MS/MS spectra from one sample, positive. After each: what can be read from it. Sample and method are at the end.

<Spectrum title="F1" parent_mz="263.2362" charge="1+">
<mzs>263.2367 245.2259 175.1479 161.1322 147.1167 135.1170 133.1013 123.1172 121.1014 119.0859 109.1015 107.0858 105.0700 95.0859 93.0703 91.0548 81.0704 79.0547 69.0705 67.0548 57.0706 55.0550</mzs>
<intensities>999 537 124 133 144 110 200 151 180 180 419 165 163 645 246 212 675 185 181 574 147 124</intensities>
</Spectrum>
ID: Ion formula C18H31O+; adduct and structure open. Confidence 1.00. It comes off at 2 s.
Peak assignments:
55.0550: C4H7+
57.0706: C4H9+
67.0548: C5H7+
69.0705: C5H9+
79.0547: C6H7+
81.0704: C6H9+
91.0548: C7H7+
93.0703: C7H9+
95.0859: C7H11+
105.0700: C8H9+
107.0858: C8H11+
109.1015: C8H13+
119.0859: C9H11+
121.1014: C9H13+
123.1172: C9H15+
133.1013: C10H13+
135.1170: C10H15+
147.1167: C11H15+
161.1322: C12H17+
175.1479: C13H19+ loss of C5H12O
245.2259: C18H29+ loss of H2O
263.2367: C18H31O+ (precursor)

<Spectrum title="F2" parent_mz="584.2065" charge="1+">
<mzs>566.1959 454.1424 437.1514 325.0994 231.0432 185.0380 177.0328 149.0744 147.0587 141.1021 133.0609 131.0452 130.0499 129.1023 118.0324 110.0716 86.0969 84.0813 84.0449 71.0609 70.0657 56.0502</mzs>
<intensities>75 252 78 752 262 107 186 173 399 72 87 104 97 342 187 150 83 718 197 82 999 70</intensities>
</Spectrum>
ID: Best ion formula, uncertain: C21H38N5O10S2+. Confidence 0.59. It comes off at 125 s.
Structure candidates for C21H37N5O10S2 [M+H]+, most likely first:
CC(C)(CO)C(O)C(=O)NCCC(=O)NCCSSCC(NC(=O)CCC(N)C(=O)O)C(=O)NCC(=O)O (in silico) 0.16
something else 0.84
Peak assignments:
56.0502: C3H6N+
70.0657: C4H8N+
71.0609: C3H7N2+
84.0449: C4H6NO+
84.0813: C5H10N+
86.0969: C5H12N+
110.0716: C5H8N3+
118.0324: C4H8NOS+
129.1023: C6H13N2O+
130.0499: C5H8NO3+
131.0452: C4H7N2O3+
133.0609: C4H9N2O3+
141.1021: C7H13N2O+
147.0587: C5H11N2OS+
149.0744: C5H13N2OS+
177.0328: C5H9N2O3S+
185.0380: C7H9N2O2S+
566.1959: C21H36N5O9S2+ loss of H2O

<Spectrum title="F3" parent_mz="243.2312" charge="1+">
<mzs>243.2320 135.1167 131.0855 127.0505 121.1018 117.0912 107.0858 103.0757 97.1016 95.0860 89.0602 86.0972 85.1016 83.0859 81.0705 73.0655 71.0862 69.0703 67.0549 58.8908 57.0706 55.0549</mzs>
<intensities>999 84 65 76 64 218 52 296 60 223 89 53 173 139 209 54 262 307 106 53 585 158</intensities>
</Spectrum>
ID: C15H31O2+; most likely C15H30O2 as [M+H]+. No structure assigned. Class: Fatty Acyls. Confidence 0.96. It comes off at 4 s.
Structure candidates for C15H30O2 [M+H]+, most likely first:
Pentadecanoic acid, CCCCCCCCCCCCCCC(=O)O 0.12
Methyl tetradecanoate, CCCCCCCCCCCCCC(=O)OC 0.04
something else 0.84
Peak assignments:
55.0549: C4H7+
57.0706: C4H9+
67.0549: C5H7+
69.0703: C5H9+
71.0862: C5H11+
73.0655: C4H9O+
81.0705: C6H9+
83.0859: C6H11+
85.1016: C6H13+
95.0860: C7H11+
97.1016: C7H13+
103.0757: C5H11O2+
107.0858: C8H11+
117.0912: C6H13O2+
121.1018: C9H13+
243.2320: C15H31O2+ (precursor)

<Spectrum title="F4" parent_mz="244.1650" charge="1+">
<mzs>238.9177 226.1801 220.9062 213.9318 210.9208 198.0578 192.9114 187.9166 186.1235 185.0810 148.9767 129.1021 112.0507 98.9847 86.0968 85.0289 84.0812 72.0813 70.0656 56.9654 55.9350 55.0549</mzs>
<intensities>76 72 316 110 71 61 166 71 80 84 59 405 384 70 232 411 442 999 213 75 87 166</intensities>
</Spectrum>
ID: Best ion formula, uncertain: C11H22N3O3+. Class: Carboxylic acids and derivatives. Confidence 0.80. It comes off at 82 s.
Peak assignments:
55.0549: C4H7+
70.0656: C4H8N+
72.0813: C4H10N+
84.0812: C5H10N+
85.0289: C4H5O2+
86.0968: C5H12N+
112.0507: C4H6N3O+
129.1021: C6H13N2O+
186.1235: C8H16N3O2+ loss of C3H6O

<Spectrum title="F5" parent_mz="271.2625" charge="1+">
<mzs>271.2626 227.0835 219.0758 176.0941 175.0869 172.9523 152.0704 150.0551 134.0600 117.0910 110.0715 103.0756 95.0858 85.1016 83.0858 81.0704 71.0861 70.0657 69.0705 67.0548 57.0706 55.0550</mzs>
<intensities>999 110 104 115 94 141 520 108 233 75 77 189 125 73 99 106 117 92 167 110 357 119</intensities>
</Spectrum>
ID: Small ions: 103.0756 C5H11O2+, 85.1016 C6H13+, 83.0858 C6H11+, 71.0861 C5H11+, 70.0657 C4H8N+, 69.0705 C5H9+, 67.0548 C5H7+, 57.0706 C4H9+, 55.0550 C4H7+. Possible markers: 70.0657 (proline immonium). It comes off at 45 s.

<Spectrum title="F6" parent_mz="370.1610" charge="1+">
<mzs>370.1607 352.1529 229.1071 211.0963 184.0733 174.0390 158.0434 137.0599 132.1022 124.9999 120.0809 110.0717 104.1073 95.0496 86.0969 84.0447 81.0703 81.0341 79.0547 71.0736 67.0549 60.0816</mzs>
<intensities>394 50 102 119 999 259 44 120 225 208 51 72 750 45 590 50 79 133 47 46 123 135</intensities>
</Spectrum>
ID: Tentatively the lipid LPC 6:1;O (C14H28NO8P, [M+H]+). Confidence 0.64. It comes off at 36 s.
Peak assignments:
60.0816: C3H10N+
67.0549: C5H7+
79.0547: C6H7+
81.0341: C5H5O+
81.0703: C6H9+
84.0447: C4H6NO+
86.0969: C5H12N+
95.0496: C6H7O+
104.1073: C5H14NO+
120.0809: C8H10N+
124.9999: C2H6O4P+
132.1022: C6H14NO2+
137.0599: C8H9O2+
184.0733: C5H15NO4P+
211.0963: C11H15O4+
229.1071: C11H17O5+
352.1529: C14H27NO7P+ loss of H2O
370.1607: C14H29NO8P+ (precursor)

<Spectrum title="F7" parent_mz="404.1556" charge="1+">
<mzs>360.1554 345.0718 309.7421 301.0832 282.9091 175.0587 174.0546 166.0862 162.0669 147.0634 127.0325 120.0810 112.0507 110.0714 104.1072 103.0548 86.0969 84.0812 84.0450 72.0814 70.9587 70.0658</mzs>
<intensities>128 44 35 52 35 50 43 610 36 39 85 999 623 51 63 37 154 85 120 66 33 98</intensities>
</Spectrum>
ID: Small ions: 120.0810 C8H10N+, 112.0507 C4H6N3O+, 110.0714 C5H8N3+, 104.1072 C5H14NO+, 86.0969 C5H12N+, 84.0812 C5H10N+, 84.0450 C4H6NO+, 72.0814 C4H10N+, 70.0658 C4H8N+. Possible markers: 120.0810 (phenylalanine immonium), 86.0969 (leucine or isoleucine immonium). Tentative formulas, best first: C18H22N5O6+ 0.34. It comes off at 36 s.

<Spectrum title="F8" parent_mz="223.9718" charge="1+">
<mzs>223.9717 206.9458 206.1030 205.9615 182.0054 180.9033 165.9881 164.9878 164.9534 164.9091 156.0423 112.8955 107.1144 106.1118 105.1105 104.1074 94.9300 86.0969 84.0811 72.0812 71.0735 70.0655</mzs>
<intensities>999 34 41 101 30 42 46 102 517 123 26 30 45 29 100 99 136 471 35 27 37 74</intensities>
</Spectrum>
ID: Precursor loses H2O to 205.9615, C5H7NO3 to 94.9300. It comes off at 16 s.

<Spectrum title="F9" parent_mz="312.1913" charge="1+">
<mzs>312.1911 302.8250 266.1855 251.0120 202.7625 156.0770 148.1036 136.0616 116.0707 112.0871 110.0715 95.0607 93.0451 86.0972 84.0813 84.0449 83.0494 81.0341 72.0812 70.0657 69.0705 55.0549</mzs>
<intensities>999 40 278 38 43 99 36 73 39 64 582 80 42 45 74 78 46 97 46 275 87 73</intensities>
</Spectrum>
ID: C15H26N3O4+; most likely C15H25N3O4 as [M+H]+. No structure assigned. Confidence 0.80. It comes off at 80 s.
Structure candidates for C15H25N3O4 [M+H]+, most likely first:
O=C(CCCCCCCCO)NC(Cc1cnc[nH]1)C(=O)O (in silico) 0.10
CCCCCCCC(O)C(=O)NC(Cc1cnc[nH]1)C(=O)O (in silico) 0.07
CCCCCC1OC(O)CC1n1cnc(CC(N)C(=O)O)c1 0.04
something else 0.79
Peak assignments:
55.0549: C4H7+
69.0705: C5H9+
70.0657: C4H8N+
72.0812: C4H10N+
81.0341: C5H5O+
83.0494: C5H7O+
84.0449: C4H6NO+
84.0813: C5H10N+
86.0972: C5H12N+
93.0451: C5H5N2+
95.0607: C5H7N2+
110.0715: C5H8N3+
112.0871: C5H10N3+
116.0707: C5H10NO2+
136.0616: C4H10NO4+
156.0770: C6H10N3O2+
312.1911: C15H26N3O4+ (precursor)

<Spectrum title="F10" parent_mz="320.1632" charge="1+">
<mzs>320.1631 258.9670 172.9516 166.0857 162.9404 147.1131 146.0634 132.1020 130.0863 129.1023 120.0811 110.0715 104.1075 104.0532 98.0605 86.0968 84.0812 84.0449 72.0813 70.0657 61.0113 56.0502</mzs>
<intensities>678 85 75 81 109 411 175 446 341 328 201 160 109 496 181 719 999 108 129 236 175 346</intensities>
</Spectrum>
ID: C13H26N3O4S+; most likely C13H25N3O4S as [M+H]+. No structure assigned. Class: Carboxylic acids and derivatives. Confidence 0.80. It comes off at 35 s.
Structure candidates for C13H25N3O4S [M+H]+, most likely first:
CSCCC(NC(C)=O)C(=O)NC(CCCCN)C(=O)O (in silico) 0.11
something else 0.89
Peak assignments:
56.0502: C3H6N+
61.0113: C2H5S+
70.0657: C4H8N+
72.0813: C4H10N+
84.0449: C4H6NO+
84.0812: C5H10N+
86.0968: C5H12N+
98.0605: C5H8NO+
104.0532: C4H10NS+
104.1075: C5H14NO+
110.0715: C5H8N3+
120.0811: C8H10N+
129.1023: C6H13N2O+
130.0863: C6H12NO2+
132.1020: C6H14NO2+
146.0634: C6H12NOS+
147.1131: C6H15N2O2+
320.1631: C13H26N3O4S+ (precursor)

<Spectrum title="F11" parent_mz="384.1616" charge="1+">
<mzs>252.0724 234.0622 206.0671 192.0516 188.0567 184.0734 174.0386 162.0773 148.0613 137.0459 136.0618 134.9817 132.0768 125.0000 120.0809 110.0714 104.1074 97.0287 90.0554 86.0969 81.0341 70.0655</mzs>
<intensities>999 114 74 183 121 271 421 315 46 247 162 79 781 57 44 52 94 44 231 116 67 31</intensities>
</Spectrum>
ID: Small ions: 110.0714 C5H8N3+, 104.1074 C5H14NO+, 90.0554 C3H8NO2+, 86.0969 C5H12N+, 81.0341 C5H5O+. It comes off at 29 s.

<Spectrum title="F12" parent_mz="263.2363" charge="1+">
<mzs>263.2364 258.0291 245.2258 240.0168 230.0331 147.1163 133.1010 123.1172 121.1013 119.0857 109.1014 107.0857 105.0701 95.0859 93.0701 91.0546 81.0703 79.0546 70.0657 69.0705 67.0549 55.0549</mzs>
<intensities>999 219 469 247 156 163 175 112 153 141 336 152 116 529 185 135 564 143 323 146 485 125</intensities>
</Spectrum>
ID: Small ions: 133.1010 C10H13+, 123.1172 C9H15+, 121.1013 C9H13+, 119.0857 C9H11+, 109.1014 C8H13+, 107.0857 C8H11+, 105.0701 C8H9+, 95.0859 C7H11+, 93.0701 C7H9+, 91.0546 C7H7+, 81.0703 C6H9+, 79.0546 C6H7+, 69.0705 C5H9+, 67.0549 C5H7+, 55.0549 C4H7+. Possible markers: 91.0546 (benzyl or tropylium). It comes off at 105 s.

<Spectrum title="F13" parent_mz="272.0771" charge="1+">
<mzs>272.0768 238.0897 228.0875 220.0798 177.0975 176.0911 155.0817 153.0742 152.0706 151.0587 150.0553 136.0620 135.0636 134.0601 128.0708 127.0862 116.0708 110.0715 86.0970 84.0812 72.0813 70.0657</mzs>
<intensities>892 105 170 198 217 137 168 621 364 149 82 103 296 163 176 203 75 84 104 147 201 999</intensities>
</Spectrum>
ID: Precursor loses H2S to 238.0897, CO2 to 228.0875. Small ions: 128.0708 C6H10NO2+, 116.0708 C5H10NO2+, 110.0715 C5H8N3+, 86.0970 C5H12N+, 84.0812 C5H10N+, 72.0813 C4H10N+, 70.0657 C4H8N+. Possible markers: 70.0657 (proline immonium). It comes off at 33 s.

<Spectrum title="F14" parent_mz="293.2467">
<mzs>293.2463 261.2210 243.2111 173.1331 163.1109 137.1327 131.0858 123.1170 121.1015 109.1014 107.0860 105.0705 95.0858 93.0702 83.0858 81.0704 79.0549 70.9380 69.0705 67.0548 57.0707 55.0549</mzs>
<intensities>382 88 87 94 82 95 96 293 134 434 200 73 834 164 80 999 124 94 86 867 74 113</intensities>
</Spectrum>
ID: Tentatively the lipid FA 18:3 methyl ester (C19H32O2, [M+H]+). Confidence 0.58. It comes off at 11 s.
Peak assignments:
55.0549: C4H7+
57.0707: C4H9+
67.0548: C5H7+
69.0705: C5H9+
79.0549: C6H7+
81.0704: C6H9+
83.0858: C6H11+
93.0702: C7H9+
95.0858: C7H11+
105.0705: C8H9+
107.0860: C8H11+
109.1014: C8H13+
121.1015: C9H13+
123.1170: C9H15+
131.0858: C10H11+
137.1327: C10H17+
243.2111: C18H27+ loss of CH6O2
261.2210: C18H29O+ loss of CH4O
293.2463: C19H33O2+ (precursor)

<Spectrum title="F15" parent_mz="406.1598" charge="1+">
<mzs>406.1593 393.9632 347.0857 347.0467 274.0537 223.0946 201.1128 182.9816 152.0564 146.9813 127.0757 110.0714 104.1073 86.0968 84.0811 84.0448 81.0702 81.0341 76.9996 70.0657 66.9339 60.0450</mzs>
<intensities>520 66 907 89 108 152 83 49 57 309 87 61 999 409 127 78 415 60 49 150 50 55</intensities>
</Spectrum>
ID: Tentatively the lipid LPC 7:1;O (C15H30NO8P, [M+Na]+). Confidence 0.84. It comes off at 68 s.
Peak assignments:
60.0450: C2H6NO+
70.0657: C4H8N+
76.9996: C3H2NaO+
81.0341: C5H5O+
81.0702: C6H9+
84.0448: C4H6NO+
84.0811: C5H10N+
86.0968: C5H12N+
104.1073: C5H14NO+
127.0757: C7H11O2+
146.9813: C2H5NaO4P+
152.0564: C4H10NO5+
201.1128: C10H17O4+
223.0946: C10H16NaO4+
406.1593: C15H30NNaO8P+ (precursor)

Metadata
Species: Golden Syrian hamster
MS platform: Q Exactive Plus
Sample metadata: material: spleen; health: infected with Leishmania donovani; method: C8 column, positive mode, Q Exactive Plus; treatment: antibiotics
Title: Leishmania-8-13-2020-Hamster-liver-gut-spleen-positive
